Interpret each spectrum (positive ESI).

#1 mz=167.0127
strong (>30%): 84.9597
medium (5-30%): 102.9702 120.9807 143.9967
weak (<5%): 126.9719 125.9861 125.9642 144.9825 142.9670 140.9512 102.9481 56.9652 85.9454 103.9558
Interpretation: Reads as inorganic or metal-containing ion. (p = 0.80). It comes off at 8.4 min.

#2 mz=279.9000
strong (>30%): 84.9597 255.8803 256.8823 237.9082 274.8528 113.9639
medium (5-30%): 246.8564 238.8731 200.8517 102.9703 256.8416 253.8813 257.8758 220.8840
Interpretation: Reads as inorganic or metal-containing ion. (p = 0.80). It comes off at 8.4 min.

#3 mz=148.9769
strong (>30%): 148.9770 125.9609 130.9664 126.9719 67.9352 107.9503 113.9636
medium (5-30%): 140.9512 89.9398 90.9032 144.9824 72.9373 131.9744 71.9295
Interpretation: Reads as inorganic or metal-containing ion. (p = 0.80). It comes off at 8.4 min.

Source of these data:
Acquired on: Q Exactive
Preparation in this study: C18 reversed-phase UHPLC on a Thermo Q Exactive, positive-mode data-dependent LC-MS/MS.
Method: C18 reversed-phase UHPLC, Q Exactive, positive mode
Run type: standard
Material: standard mix
Title: EMP 500 Metabolomics
